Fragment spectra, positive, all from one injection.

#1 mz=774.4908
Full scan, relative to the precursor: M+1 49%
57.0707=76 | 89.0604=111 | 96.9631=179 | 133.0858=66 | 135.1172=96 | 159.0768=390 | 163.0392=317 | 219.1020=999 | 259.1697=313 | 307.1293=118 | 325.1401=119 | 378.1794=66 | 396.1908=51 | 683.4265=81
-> Fragments with one fitting formula: 159.0768 C6H11N2O3+, 135.1172 C10H15+, 89.0604 C4H9O2+. Retention time: 2.7 min. Collision energy 27.5.

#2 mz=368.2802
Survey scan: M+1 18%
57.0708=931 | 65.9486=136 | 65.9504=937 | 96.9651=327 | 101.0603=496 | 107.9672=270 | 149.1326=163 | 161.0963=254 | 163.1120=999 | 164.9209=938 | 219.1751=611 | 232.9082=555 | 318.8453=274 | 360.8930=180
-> Likely formula C21H34O4 ([M+NH4]+, ion C21H38NO4+). Much of the strong signal is not assigned to this ion. Retention time: 2.7 min. Collision energy 27.5.

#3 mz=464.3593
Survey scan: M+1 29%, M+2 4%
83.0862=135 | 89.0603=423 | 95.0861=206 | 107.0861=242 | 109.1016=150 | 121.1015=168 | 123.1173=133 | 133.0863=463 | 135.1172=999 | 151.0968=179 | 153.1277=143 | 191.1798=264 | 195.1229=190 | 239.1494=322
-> Tentative composition C24H50NO7+. The call may need more than this one scan. Retention time: 2.7 min. Collision energy 27.5.
Chance of each structure for C24H46O7 [M+NH4]+: Tetraethylene glycol di(2-ethylhexanoate), CCCCC(CC)C(=O)OCCOCCOCCOCCOC(=O)C(CC)CCCC, p=0.48; 2-[2-[2-(2-octanoyloxyethoxy)ethoxy]ethoxy]ethyl octanoate, CCCCCCCC(=O)OCCOCCOCCOCCOC(=O)CCCCCCC, p=0.03; something else, p=0.49
Peak formulas, by exact mass: 83.0862 C6H11+; 95.0861 C7H11+; 107.0861 C8H11+; 109.1016 C8H13+; 121.1015 C9H13+; 123.1173 C9H15+; 135.1172 C10H15+; 151.0968 C6H15O4+; 153.1277 C10H17O+; 191.1798 C14H23+; 195.1229 C8H19O5+; 239.1494 C10H23O6+

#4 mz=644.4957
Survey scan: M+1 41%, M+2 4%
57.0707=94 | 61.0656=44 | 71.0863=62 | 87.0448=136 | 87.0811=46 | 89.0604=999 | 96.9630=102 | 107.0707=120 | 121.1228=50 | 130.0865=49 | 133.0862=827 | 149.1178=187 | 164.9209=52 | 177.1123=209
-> [M+NH4]+ of C32H66O11; a weak lead is CCCCCCCCCCCCOCCOCCOCCOCCOCCOCCOCCOCCOCCOCCO or something close to it. Retention time: 2.7 min. Collision energy 27.5.
Chance of each structure for C32H66O11 [M+NH4]+: CCCCCCCCCCCCOCCOCCOCCOCCOCCOCCOCCOCCOCCOCCO, p=0.52; something else, p=0.48
Peak formulas, by exact mass: 57.0707 C4H9+; 61.0656 C3H9O+; 71.0863 C5H11+; 87.0448 C4H7O2+; 87.0811 C5H11O+; 89.0604 C4H9O2+; 107.0707 C4H11O3+; 133.0862 C6H13O3+; 149.1178 C7H17O3+; 177.1123 C8H17O4+

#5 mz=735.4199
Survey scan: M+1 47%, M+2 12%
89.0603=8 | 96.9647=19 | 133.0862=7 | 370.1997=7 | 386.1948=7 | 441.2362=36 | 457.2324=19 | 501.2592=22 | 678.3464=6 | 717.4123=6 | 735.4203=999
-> Tentative composition C40H60N2NaO9+. Retention time: 2.7 min. Collision energy 27.5.
Chance of each structure for C40H60N2O9 [M+Na]+: CC(C)(C)c1cc(CCC(=O)OCCNC(=O)C(=O)NCCOC(=O)CC(O)c2cc(C(C)(C)C)c(O)c(C(C)(C)C)c2)cc(C(C)(C)C)c1O (in silico), p=0.06; CC(C)(C)c1cc(CCC(=O)OCCNC(=O)C(=O)NCCOC(=O)CCc2cc(C(C)(C)C)c(O)c(C(C)(C)CO)c2)cc(C(C)(C)C)c1O (in silico), p=0.05; CC(C)(C)c1cc(CCC(=O)OCCNC(=O)C(=O)NCCOC(=O)CCc2cc(C(C)(C)C)c(O)c(C(C)(C)C)c2O)cc(C(C)(C)C)c1O (in silico), p=0.04; something else, p=0.85
Peak formulas, by exact mass: 370.1997 C20H29NNaO4+; 386.1948 C20H29NNaO5+; 441.2362 C23H34N2NaO5+; 457.2324 C23H34N2NaO6+; 501.2592 C25H38N2NaO7+; 717.4123 C40H58N2NaO8+ (loss of H2O); 735.4203 C40H60N2NaO9+ (precursor)

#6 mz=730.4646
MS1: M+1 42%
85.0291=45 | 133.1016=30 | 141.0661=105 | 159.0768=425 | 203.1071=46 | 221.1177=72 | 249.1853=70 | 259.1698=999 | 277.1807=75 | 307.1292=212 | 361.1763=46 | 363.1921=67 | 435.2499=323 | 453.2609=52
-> Likely formula C40H60N2O9 ([M+NH4]+, ion C40H64N3O9+). Class: Carboxylic acids and derivatives. Retention time: 2.6 min. Collision energy 27.5.
Peak formulas, by exact mass: 85.0291 C4H5O2+; 141.0661 C6H9N2O2+; 159.0768 C6H11N2O3+; 203.1071 C13H15O2+; 221.1177 C13H17O3+; 249.1853 C16H25O2+; 259.1698 C17H23O2+; 277.1807 C17H25O3+; 307.1292 C15H19N2O5+; 361.1763 C19H25N2O5+; 363.1921 C19H27N2O5+; 435.2499 C23H35N2O6+; 453.2609 C23H37N2O7+

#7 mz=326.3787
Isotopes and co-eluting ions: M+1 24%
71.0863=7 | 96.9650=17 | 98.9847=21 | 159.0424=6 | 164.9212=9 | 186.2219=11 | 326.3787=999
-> Tentative composition C22H48N+. Retention time: 2.6 min. Collision energy 27.5.

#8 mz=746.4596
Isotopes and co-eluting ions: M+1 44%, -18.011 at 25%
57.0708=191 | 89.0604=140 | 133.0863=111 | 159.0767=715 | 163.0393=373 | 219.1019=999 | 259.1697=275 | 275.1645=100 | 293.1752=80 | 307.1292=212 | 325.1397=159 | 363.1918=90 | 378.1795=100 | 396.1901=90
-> Candidate ion formulas, none certain: C40H64N3O10+ (score 0.21, explains 89%). Fragments with one fitting formula: 159.0767 C6H11N2O3+, 133.0863 C6H13O3+, 89.0604 C4H9O2+. Retention time: 2.7 min. Collision energy 27.5.

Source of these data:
Organism: Homo sapiens
Instrument: Thermo Q Exactive Orbitrap
Study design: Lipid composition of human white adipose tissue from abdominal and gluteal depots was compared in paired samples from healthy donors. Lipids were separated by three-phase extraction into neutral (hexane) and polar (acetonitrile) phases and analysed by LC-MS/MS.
Material: adipose tissue
Clinical group: healthy
Extract: acetonitrile phase (polar lipids)
Run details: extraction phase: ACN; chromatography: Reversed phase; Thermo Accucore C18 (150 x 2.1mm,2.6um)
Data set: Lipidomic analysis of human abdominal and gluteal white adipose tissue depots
